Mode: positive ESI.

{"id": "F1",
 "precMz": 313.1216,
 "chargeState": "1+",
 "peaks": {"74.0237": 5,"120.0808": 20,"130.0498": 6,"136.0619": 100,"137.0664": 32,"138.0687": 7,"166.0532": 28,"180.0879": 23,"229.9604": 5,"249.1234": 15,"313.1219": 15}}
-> Small ions: 136.0619 C5H6N5+, 130.0498 C5H8NO3+, 120.0808 C8H10N+. Possible markers: 136.0619 (protonated adenine), 120.0808 (phenylalanine immonium). No formula scored well. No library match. Retention 0.5 min.

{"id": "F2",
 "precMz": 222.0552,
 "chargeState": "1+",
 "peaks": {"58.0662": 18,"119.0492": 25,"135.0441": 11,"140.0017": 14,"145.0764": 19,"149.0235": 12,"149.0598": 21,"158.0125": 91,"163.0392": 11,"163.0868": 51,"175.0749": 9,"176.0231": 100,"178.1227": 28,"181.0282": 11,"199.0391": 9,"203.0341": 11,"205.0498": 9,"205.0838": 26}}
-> Probably not a sample metabolite as such: calcium adduct ion, CaC8H12N3O2+. (p = 0.53). Retention 2.9 min.

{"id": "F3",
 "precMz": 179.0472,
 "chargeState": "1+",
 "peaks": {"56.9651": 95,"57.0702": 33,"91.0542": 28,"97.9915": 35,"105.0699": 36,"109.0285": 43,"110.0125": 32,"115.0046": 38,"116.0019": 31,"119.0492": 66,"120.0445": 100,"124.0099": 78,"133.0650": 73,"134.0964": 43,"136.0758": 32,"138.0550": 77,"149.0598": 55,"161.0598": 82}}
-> Small ions: 109.0285 C6H5O2+, 91.0542 C7H7+, 57.0702 C4H9+. Possible markers: 91.0542 (benzyl or tropylium). No formula scored well. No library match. Retention 0.7 min.

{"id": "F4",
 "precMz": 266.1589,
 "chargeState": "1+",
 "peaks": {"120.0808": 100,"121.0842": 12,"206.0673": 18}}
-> Ion formula probably C14H21N2O3+. What was isolated is the M+1 isotope of that ion. (p = 0.54). Retention 1.4 min.

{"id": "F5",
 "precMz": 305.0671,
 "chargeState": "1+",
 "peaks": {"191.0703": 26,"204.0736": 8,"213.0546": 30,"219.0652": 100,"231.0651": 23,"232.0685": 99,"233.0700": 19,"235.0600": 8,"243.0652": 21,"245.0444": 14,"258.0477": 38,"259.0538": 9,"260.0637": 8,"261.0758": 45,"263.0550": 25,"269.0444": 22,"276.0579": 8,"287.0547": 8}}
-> Ion C15H13O7+, likely [M+H]+ of C15H12O7; structure open. (p = 0.89). Retention 3.6 min.
Annotated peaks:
191.0703 C11H11O3+
213.0546 C13H9O3+ (C2H4O4 lost)
219.0652 C12H11O4+ (C3H2O3 lost)
231.0651 C13H11O4+ (C2H2O3 lost)
235.0600 C12H11O5+ (C3H2O2 lost)
243.0652 C14H11O4+ (CH2O3 lost)
245.0444 C13H9O5+ (C2H4O2 lost)
261.0758 C14H13O5+ (CO2 lost)
263.0550 C13H11O6+ (C2H2O lost)
269.0444 C15H9O5+ (2 H2O lost)
287.0547 C15H11O6+ (H2O lost)

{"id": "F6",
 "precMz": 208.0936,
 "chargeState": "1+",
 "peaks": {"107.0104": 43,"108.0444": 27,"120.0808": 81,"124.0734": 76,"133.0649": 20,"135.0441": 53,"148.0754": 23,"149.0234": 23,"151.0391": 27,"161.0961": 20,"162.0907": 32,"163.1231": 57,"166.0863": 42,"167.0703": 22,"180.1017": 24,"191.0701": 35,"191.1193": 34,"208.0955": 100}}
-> Ion formula probably C9H15NNaO3+. This ion alone may not settle the call. (p = 0.62). Retention 3.2 min.
Annotated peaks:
107.0104 C4H4NaO2+
108.0444 C6H6NO+
120.0808 C8H10N+ (CH5NaO3 lost)
124.0734 C5H11NNaO+ (C4H4O2 lost)
133.0649 C9H9O+ (H6NNaO2 lost)
135.0441 C8H7O2+ (CH8NNaO lost)
148.0754 C9H10NO+ (H5NaO2 lost)
166.0863 C9H12NO2+ (H3NaO lost)
167.0703 C9H11O3+ (H4NNa lost)
208.0955 C9H15NNaO3+ precursor

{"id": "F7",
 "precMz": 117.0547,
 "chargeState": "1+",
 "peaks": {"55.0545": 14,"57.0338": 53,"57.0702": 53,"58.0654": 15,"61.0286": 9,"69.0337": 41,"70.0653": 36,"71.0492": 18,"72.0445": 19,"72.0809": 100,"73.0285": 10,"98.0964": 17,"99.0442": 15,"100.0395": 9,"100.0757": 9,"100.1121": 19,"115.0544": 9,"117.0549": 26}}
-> Losses from the precursor: H2O to 99.0442, CH2O2 to 71.0492, C2H4O2 to 57.0338. Small ions: 99.0442 C5H7O2+, 73.0285 C3H5O2+, 72.0445 C3H6NO+, 71.0492 C4H7O+, 69.0337 C4H5O+, 61.0286 C2H5O2+, 57.0702 C4H9+, 57.0338 C3H5O+, 55.0545 C4H7+. No formula scored well. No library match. Retention 2.0 min.

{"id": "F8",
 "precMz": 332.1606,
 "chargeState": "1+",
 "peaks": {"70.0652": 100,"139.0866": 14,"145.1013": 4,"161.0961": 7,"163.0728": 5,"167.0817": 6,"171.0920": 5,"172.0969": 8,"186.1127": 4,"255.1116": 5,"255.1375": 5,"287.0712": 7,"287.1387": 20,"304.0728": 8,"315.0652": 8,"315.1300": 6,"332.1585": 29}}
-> Ion C17H22N3O4+, likely [M+H]+ of C17H21N3O4; structure open. (p = 0.88). Retention 3.7 min.
Annotated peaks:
70.0652 C4H8N+
139.0866 C7H11N2O+
145.1013 C11H13+
161.0961 C11H13O+
167.0817 C8H11N2O2+
171.0920 C11H11N2+
172.0969 C8H14NO3+
186.1127 C9H16NO3+
287.1387 C16H19N2O3+ (CH3NO lost)
332.1585 C17H22N3O4+ precursor
Ranked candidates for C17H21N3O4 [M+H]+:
C=C(NC(=O)C1CCCN1)C(=O)NC(Cc1ccccc1)C(=O)O (in silico) 0.11
other 0.89

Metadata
Sample origin: Alternaria
Acquired on: Q Exactive
Study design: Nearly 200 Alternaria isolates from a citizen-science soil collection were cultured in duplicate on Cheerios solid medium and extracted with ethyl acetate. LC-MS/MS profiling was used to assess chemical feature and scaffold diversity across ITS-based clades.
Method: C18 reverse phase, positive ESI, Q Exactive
Time: 3 weeks
Extract: ethyl acetate
Material: fungal culture extract
Project: Chemical and Genetic Fungal Diversity
MassIVE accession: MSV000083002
